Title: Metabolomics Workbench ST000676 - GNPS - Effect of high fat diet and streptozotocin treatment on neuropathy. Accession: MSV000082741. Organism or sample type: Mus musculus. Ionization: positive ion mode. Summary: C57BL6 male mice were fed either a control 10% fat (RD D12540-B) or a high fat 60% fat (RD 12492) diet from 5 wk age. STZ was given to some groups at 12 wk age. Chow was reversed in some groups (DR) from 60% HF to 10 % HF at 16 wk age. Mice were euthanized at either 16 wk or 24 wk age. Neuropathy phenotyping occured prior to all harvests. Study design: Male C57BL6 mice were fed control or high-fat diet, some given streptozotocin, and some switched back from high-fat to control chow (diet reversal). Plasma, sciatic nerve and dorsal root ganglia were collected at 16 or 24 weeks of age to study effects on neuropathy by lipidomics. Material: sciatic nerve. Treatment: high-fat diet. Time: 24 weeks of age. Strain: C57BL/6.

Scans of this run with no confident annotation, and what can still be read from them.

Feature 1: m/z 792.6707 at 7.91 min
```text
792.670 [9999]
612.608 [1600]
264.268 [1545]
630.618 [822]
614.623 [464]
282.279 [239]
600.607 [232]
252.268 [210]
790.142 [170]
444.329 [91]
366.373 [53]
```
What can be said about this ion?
Tentatively the lipid HexCer 42:2;O2 (C48H91NO8, [M+H-H2O]+).
Fragment ions: 252.268 C17H34N+; 264.268 C18H34N+; 282.279 C18H36NO+; 444.329 C24H46NO6+; 600.607 C41H78NO+; 612.608 C42H78NO+; 614.623 C42H80NO+; 630.618 C42H80NO2+; 792.670 C48H90NO7+ precursor

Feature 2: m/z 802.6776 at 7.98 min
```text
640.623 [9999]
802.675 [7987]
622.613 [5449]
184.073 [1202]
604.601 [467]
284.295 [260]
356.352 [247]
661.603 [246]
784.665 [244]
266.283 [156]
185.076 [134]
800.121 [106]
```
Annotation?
Likely the lipid HexCer 40:0;O3 (C46H91NO9, [M+H]+).
Fragment ions: 184.073 C9H12O4+•; 604.601 C40H78NO2+; 622.613 C40H80NO3+; 640.623 C40H82NO4+; 802.675 C46H92NO9+ precursor

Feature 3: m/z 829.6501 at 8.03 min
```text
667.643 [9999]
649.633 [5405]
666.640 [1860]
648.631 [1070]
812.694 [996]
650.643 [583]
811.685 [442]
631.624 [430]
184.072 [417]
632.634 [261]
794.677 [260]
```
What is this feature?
Best ion formula, uncertain: C49H90NaO8+. Another ion of the same compound would help confirm this.

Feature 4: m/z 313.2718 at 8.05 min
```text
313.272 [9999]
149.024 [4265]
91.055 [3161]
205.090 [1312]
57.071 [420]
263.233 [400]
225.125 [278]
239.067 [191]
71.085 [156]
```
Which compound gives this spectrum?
Best ion formula, uncertain: C19H37O3+. A better scan would help confirm this.

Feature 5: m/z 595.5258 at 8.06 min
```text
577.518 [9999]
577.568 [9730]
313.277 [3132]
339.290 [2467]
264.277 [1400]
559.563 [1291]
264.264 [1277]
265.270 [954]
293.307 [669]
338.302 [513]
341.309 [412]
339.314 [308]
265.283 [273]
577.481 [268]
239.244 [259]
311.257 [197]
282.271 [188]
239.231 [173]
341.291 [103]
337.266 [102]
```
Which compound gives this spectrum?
C37H71O5+; most likely C37H70O5 as [M+H]+. No structure assigned.

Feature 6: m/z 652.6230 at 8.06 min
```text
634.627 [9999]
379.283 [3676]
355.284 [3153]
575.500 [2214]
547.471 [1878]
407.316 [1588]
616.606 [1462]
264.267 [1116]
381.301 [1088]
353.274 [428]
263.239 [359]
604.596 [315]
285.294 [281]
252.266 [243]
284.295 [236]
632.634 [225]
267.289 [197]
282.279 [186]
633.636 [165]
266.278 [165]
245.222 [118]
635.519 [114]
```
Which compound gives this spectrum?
The ion is C41H82NO4+.

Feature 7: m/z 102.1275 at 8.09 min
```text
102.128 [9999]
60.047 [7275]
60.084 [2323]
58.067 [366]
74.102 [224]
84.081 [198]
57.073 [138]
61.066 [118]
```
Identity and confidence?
Best ion formula, uncertain: C6H16N+.

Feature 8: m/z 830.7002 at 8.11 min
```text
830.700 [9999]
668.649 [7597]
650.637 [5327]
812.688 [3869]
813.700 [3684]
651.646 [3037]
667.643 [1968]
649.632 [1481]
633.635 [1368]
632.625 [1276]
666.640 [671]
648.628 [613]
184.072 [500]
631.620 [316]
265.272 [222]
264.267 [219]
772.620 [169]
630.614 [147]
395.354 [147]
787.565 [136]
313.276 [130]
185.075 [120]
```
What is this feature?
Likely the lipid HexCer 42:1;O3 (C48H93NO9, [M+H]+). What was isolated is the M+2 isotope of that ion.

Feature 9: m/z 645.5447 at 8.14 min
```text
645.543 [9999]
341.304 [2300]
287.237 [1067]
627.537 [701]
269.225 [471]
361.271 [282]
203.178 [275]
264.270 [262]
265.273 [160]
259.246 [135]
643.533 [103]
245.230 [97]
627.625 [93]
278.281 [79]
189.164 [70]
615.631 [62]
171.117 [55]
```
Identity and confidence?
Best ion formula, uncertain: C41H73O5+.
Fragment ions: 203.178 C15H23+; 269.225 C20H29+; 287.237 C20H31O+; 341.304 C21H41O3+; 361.271 C23H37O3+; 627.537 C41H71O4+ (loss of H2O); 645.543 C41H73O5+ precursor

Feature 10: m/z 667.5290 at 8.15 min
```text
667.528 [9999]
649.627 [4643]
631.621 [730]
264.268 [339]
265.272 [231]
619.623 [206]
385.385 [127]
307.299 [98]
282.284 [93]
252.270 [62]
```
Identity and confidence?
The ion is C41H72NaO5+. Another ion of the same compound would help confirm this.

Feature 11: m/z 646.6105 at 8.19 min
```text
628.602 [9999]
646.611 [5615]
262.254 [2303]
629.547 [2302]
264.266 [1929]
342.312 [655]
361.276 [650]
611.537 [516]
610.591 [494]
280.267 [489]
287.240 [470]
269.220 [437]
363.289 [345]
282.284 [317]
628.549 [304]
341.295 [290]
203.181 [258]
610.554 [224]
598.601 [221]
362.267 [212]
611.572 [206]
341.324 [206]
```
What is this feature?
Best ion formula, uncertain: C40H81NNaO3+. Another ion of the same compound would help confirm this.
Fragment ions: 264.266 C16H35NNa+; 628.602 C40H79NNaO2+ (loss of H2O); 646.611 C40H81NNaO3+ precursor

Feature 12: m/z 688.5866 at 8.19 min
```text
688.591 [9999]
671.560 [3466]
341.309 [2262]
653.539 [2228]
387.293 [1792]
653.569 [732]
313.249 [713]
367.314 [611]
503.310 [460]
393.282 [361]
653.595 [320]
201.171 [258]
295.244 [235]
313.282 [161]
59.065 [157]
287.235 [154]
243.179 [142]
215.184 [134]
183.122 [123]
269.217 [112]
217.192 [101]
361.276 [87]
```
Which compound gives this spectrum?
Best ion formula, uncertain: C43H78NO5+. A better scan would help confirm this.
Fragment ions: 287.235 C20H31O+; 341.309 C24H39N+•; 653.569 C43H75NO3+•; 671.560 C43H75O5+ (loss of NH3); 688.591 C43H78NO5+ precursor

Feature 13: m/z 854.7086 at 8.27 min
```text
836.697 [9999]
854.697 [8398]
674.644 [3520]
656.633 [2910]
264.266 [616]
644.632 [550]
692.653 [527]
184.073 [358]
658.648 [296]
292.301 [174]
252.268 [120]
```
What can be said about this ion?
Tentatively the lipid HexCer 44:2;O3 (C50H95NO9, [M+H]+).
Fragment ions: 264.266 C18H34N+; 644.632 C43H82NO2+; 656.633 C44H82NO2+; 674.644 C44H84NO3+; 692.653 C44H86NO4+; 836.697 C50H94NO8+ (loss of H2O); 854.697 C50H96NO9+ precursor

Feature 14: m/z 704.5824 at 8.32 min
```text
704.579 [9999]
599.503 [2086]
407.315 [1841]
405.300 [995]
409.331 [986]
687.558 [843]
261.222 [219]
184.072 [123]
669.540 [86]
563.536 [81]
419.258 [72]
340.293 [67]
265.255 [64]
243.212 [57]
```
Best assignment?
C43H78NO6+; most likely C43H74O6 as [M+NH4]+. No structure assigned. Class: Glycerolipids.
Fragment ions: 261.222 C18H29O+; 405.300 C25H41O4+; 407.315 C25H43O4+; 409.331 C25H45O4+; 599.503 C39H67O4+; 669.540 C43H73O5+ (loss of H2O + NH3); 704.579 C43H78NO6+ precursor

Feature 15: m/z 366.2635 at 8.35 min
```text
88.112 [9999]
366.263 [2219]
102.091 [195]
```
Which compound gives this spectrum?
Best ion formula, uncertain: C21H36NO4+.
Fragment ions: 88.112 C5H14N+; 366.263 C21H36NO4+ precursor

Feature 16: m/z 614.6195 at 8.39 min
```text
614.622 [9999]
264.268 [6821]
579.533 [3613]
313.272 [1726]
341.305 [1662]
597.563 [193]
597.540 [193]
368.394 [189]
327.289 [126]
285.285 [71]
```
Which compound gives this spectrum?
Tentatively the lipid Cer 42:1;O2 (C42H83NO3, [M+H-2H2O]+).

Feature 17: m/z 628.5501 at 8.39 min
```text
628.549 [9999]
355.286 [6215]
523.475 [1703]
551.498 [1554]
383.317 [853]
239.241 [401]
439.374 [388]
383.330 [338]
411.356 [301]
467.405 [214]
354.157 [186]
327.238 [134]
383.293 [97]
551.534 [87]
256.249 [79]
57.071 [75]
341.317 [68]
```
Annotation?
The ion is C37H74NO6+. A better scan would help confirm this.

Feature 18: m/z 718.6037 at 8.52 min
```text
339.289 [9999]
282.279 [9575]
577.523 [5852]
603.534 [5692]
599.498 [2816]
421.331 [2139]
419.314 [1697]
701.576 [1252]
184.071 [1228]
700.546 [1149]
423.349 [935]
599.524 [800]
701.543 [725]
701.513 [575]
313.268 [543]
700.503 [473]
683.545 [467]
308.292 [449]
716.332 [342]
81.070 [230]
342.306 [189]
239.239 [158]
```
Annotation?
Best ion formula, uncertain: C44H80NO6+.
Fragment ions: 282.279 C18H36NO+; 339.289 C21H39O3+; 419.314 C26H43O4+; 421.331 C26H45O4+; 599.498 C39H67O4+; 599.524 C36H71O6+; 603.534 C39H71O4+

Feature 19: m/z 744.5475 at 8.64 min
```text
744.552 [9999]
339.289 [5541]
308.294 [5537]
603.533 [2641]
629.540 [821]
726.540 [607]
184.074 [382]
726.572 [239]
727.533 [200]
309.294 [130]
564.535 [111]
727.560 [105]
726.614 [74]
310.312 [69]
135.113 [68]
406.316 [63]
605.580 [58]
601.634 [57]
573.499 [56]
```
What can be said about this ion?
No annotation.

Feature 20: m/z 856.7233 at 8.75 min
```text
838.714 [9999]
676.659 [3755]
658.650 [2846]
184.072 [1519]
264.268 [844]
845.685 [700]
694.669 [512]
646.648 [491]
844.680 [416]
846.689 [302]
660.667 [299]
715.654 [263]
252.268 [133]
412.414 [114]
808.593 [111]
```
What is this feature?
Tentatively the lipid HexCer 44:1;O3 (C50H97NO9, [M+H]+).
Fragment ions: 184.072 C9H12O4+•; 264.268 C18H34N+; 646.648 C43H84NO2+; 658.650 C44H84NO2+; 676.659 C44H86NO3+; 694.669 C44H88NO4+; 838.714 C50H96NO8+ (loss of H2O)

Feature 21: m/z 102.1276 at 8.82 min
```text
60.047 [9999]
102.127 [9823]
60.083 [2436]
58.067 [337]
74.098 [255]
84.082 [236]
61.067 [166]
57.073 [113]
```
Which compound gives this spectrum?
Best ion formula, uncertain: C6H16N+. Much of the strong signal is not assigned to this ion.

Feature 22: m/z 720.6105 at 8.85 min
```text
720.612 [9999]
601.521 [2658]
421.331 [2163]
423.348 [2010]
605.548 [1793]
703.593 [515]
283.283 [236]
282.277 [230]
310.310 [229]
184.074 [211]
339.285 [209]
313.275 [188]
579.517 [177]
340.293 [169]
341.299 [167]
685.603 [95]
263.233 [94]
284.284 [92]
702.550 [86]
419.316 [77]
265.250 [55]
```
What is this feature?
Best ion formula, uncertain: C44H82NO6+. A better scan would help confirm this.
Fragment ions: 282.277 C18H36NO+; 310.310 C20H40NO+; 421.331 C26H45O4+; 423.348 C26H47O4+; 605.548 C39H73O4+; 720.612 C44H82NO6+ precursor
